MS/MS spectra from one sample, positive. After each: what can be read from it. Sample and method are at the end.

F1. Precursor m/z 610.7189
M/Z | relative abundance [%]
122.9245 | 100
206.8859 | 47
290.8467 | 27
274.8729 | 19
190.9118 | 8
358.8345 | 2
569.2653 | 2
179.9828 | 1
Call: Likely inorganic or metal-containing ion. Confidence 0.80. Elutes at 1.0 min.

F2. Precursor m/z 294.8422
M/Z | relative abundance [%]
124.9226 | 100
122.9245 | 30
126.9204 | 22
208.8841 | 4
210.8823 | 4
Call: Likely inorganic or metal-containing ion. Confidence 0.80. Elutes at 1.0 min.

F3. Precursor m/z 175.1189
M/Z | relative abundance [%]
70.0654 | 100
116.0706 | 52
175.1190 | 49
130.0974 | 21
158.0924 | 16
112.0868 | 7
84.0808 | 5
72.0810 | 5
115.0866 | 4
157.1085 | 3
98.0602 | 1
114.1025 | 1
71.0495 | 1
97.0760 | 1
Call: Likely Arginine, NC(N)=NCCCC(N)C(=O)O (C6H14N4O2, [M+H]+). Confidence 0.84. Elutes at 1.0 min.
Fragment ions: 70.0654: C4H8N+; 72.0810: C4H10N+; 84.0808: C5H10N+ (loss of CH5N3O2); 112.0868: C5H10N3+ (loss of CH5NO2); 115.0866: C5H11N2O+ (loss of CH4N2O); 116.0706: C5H10NO2+ (loss of CH5N3); 130.0974: C5H12N3O+ (loss of CH3NO); 158.0924: C6H12N3O2+ (loss of NH3); 175.1190: C6H15N4O2+ precursor
Possible structures for C6H14N4O2 [M+H]+ (probability): Arginine, NC(N)=NCCCC(N)C(=O)O, p=0.84; other, p=0.16

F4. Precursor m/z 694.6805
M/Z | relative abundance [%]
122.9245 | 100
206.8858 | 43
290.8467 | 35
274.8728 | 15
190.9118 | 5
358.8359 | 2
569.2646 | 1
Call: Likely inorganic or metal-containing ion. Confidence 0.80. Elutes at 1.0 min.

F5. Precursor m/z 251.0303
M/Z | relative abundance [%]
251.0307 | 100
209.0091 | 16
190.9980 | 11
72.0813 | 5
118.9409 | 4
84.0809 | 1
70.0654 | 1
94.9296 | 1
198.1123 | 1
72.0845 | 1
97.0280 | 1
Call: Ranked ion formulas (unconfirmed): C11H11N2OS2+, score 0.75. Top candidate: [M+H]+ of C11H10N2OS2. Under C11H11N2OS2+: assigned ions: 209.0091 C10H9OS2+, 190.9980 C10H7S2+. Elutes at 1.0 min.

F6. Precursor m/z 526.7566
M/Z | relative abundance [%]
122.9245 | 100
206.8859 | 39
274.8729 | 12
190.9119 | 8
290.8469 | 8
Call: Likely inorganic or metal-containing ion. Confidence 0.80. Elutes at 1.0 min.

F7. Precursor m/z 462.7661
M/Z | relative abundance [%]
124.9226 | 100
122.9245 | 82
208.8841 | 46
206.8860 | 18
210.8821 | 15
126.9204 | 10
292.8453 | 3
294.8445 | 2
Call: Likely inorganic or metal-containing ion. Confidence 0.80. Elutes at 1.0 min.

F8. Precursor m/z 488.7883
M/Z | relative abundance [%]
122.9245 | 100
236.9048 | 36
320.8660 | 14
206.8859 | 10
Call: Likely inorganic or metal-containing ion. Confidence 0.80. Elutes at 0.9 min.

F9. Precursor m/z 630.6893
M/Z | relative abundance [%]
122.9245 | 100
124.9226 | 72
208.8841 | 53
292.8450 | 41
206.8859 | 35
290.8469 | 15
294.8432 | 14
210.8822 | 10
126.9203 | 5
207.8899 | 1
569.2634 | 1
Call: Likely inorganic or metal-containing ion. Confidence 0.80. Elutes at 1.0 min.

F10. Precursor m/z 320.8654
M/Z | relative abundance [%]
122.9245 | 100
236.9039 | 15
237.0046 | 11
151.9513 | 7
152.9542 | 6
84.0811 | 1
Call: Likely inorganic or metal-containing ion. Confidence 0.65. Elutes at 1.0 min.

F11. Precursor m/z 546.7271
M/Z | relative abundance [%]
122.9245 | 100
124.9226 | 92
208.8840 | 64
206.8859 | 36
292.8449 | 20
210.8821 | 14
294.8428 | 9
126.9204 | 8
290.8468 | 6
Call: Likely inorganic or metal-containing ion. Confidence 0.80. Elutes at 0.9 min.

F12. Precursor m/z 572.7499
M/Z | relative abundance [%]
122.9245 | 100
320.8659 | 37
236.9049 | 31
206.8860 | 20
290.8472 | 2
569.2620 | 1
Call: Likely inorganic or metal-containing ion. Confidence 0.80. Elutes at 0.9 min.

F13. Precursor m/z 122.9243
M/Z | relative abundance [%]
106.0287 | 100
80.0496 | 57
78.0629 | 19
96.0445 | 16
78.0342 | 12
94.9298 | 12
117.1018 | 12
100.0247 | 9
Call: Neutral losses: CO to 94.9298. Elutes at 1.1 min.

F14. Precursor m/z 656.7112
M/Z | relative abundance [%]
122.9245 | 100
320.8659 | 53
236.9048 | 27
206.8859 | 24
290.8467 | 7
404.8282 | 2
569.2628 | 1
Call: Likely inorganic or metal-containing ion. Confidence 0.80. Elutes at 0.9 min.

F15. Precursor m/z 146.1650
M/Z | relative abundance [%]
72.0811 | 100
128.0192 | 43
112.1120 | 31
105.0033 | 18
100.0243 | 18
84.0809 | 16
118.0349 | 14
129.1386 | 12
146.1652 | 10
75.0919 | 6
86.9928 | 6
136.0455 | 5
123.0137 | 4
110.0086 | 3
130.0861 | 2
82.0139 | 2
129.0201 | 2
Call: spermidine, NCCCCNCCCN; C7H19N3, [M+H]+. No standard was run. Some main peaks are unassigned, so the spectrum may be mixed. Elutes at 0.9 min.

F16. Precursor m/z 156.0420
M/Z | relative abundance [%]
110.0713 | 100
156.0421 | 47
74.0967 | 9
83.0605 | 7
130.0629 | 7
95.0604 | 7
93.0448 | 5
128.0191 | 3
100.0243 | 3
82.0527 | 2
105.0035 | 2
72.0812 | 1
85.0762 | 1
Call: Ion formula probably C5H11KNO2+. Another ion of the same compound would help confirm this. Some main peaks are unassigned, so the spectrum may be mixed. Elutes at 0.9 min.

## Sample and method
Sample origin: Solanum lycopersicum
Acquired on: Q Exactive
Preparation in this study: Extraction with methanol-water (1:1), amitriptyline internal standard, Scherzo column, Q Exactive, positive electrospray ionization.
This injection: method: Scherzo column, positive ESI, Q Exactive; extract: methanol-water (1:1); material: Stem
Project: Tomato Endophyte Positive Mode
